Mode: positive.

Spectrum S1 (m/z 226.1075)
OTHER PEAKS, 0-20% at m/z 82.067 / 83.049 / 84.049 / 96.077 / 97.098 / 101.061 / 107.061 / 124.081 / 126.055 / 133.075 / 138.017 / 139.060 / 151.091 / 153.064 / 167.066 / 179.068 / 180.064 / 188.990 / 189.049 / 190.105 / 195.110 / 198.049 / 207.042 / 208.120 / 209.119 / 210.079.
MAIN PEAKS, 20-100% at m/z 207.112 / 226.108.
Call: Best ion formula, uncertain: C11H16NO4+. This scan alone may not settle the call. It comes off at 129 s.

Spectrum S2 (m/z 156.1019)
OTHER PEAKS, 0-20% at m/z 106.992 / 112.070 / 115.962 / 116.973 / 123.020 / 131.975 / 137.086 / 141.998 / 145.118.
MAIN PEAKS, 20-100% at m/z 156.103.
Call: Best ion formula, uncertain: C8H14NO2+. It comes off at 122 s.

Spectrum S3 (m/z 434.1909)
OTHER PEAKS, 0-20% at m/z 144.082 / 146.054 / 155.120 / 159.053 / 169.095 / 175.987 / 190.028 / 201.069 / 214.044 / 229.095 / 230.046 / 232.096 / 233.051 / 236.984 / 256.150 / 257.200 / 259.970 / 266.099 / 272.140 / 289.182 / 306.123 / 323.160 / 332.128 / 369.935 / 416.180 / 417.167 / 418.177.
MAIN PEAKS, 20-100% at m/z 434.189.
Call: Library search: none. Formula: undetermined. Losses from the precursor: H2O to 416.180. It comes off at 94 s.

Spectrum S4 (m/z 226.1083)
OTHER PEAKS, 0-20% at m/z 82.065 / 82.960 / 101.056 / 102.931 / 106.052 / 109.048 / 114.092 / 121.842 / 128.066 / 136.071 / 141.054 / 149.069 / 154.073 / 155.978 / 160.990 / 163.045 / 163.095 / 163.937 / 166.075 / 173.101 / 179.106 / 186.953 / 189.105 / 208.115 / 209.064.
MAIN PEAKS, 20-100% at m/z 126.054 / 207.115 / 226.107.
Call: Best ion formula, uncertain: C11H16NO4+. This scan alone may not settle the call. It comes off at 128 s.

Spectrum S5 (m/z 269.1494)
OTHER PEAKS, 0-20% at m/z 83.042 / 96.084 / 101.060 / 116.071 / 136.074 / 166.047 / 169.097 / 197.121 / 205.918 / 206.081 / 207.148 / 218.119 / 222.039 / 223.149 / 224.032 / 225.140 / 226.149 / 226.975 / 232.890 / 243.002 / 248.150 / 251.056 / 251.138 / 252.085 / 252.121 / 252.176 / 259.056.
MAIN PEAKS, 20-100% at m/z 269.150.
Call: Peaks explained: 206.081 C11H12NO3+, 169.097 C8H13N2O2+, 116.071 C5H10NO2+. Best ion formula, uncertain: C13H21N2O4+. It comes off at 119 s.

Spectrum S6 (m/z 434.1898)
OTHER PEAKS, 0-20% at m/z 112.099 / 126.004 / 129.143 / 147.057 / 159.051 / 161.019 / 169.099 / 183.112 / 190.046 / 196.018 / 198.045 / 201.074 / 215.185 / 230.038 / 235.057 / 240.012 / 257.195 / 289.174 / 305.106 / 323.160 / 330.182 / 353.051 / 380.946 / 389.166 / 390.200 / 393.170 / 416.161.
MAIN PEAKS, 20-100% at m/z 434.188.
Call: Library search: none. Formula: undetermined. Losses from the precursor: CO2 to 390.200. It comes off at 92 s.

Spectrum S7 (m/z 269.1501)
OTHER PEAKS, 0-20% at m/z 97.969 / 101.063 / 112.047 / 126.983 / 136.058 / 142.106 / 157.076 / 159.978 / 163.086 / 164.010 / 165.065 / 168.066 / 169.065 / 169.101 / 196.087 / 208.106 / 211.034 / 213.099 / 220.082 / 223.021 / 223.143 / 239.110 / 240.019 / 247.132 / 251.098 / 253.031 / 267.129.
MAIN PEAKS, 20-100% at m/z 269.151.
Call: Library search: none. Formula: undetermined. Fragments with one fitting formula: 168.066 C8H10NO3+. It comes off at 120 s.

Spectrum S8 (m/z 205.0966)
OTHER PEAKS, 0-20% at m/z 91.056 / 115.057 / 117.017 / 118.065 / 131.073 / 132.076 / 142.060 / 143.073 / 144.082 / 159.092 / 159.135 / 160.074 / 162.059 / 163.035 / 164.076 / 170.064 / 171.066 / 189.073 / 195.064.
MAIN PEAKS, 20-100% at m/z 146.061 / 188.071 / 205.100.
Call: Fragments: 188.071 C11H10NO2+, 159.092 C10H11N2+, 146.061 C9H8NO+, 144.082 C10H10N+, 118.065 C8H8N+. [M+H]+ of C11H12N2O2, probably Tryptophan, NC(Cc1c[nH]c2ccccc12)C(=O)O. Likely class: Indoles and derivatives. Confidence 0.82. It comes off at 128 s.
Chance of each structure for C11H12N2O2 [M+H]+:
- Tryptophan, NC(Cc1c[nH]c2ccccc12)C(=O)O, p=0.82
- something else, p=0.18

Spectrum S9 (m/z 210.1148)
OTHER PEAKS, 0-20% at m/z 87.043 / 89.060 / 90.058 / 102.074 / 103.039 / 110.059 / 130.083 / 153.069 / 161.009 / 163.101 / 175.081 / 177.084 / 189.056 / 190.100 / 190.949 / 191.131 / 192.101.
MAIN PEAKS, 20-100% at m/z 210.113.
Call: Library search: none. Formula: undetermined. Fragments with one fitting formula: 89.060 C4H9O2+. Often a marker: 89.060 (polyethylene glycol unit); isomers are possible. It comes off at 105 s.

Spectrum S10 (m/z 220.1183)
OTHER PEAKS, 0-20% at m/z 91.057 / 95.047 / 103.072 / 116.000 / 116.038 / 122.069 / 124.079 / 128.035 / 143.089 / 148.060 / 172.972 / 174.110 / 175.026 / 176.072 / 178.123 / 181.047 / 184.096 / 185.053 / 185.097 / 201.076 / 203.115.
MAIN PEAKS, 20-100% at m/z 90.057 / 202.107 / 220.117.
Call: Ion formula C9H18NO5+; adduct and structure open. This scan alone may not settle the call. It comes off at 99 s.

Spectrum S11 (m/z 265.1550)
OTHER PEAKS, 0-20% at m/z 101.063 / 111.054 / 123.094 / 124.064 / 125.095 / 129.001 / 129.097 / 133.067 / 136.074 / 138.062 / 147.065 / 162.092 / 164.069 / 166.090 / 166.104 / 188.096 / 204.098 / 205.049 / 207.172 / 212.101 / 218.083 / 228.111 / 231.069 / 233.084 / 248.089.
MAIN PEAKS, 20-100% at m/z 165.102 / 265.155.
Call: Ion formula C14H21N2O3+; adduct and structure open. This scan alone may not settle the call. It comes off at 128 s.

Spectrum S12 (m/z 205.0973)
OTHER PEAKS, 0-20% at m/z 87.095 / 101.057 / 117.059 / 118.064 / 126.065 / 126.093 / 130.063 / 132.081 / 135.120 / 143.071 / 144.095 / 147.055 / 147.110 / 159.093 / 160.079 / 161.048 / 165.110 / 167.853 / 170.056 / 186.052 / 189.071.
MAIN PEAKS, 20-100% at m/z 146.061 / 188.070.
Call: Ion formula C11H13N2O2+; adduct and structure open. This scan alone may not settle the call. It comes off at 127 s.

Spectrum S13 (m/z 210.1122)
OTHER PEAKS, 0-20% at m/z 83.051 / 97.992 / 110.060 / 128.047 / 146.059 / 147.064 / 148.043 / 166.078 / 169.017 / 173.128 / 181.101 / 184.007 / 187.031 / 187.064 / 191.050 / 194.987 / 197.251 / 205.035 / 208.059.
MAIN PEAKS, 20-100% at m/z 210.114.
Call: Best ion formula, uncertain: C11H16NO3+. This scan alone may not settle the call. It comes off at 100 s.

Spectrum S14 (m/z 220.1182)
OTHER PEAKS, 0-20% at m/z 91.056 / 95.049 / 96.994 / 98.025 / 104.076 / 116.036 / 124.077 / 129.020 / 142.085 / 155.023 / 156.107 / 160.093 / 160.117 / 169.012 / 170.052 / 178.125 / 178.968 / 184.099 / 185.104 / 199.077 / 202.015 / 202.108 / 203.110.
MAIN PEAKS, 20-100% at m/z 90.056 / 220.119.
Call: [M+H]+ of C9H17NO5, probably pantothenic acid, CC(C)(CO)C(O)C(=O)NCCC(=O)O. This scan alone may not settle the call. Confidence 0.86. It comes off at 106 s.
Chance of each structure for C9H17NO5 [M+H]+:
- pantothenic acid, CC(C)(CO)C(O)C(=O)NCCC(=O)O, p=0.86
- something else, p=0.14

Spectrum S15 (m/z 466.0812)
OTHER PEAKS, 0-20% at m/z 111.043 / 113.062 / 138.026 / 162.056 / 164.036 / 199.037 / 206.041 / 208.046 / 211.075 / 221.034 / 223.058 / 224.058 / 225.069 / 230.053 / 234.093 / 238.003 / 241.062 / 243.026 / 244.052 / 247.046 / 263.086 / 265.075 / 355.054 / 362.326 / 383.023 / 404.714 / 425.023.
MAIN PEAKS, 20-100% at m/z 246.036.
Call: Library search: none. Formula: undetermined. It comes off at 56 s.

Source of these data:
Species: Homo sapiens
MS platform: maXis impact HD
Method: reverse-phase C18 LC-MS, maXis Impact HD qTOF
Material: stool (fecal swab)
Extract: 90% ethanol-water
Project: American Gut Phase 1 - Metabolomics
Tags: human, stool, fecal, metabolome
Repository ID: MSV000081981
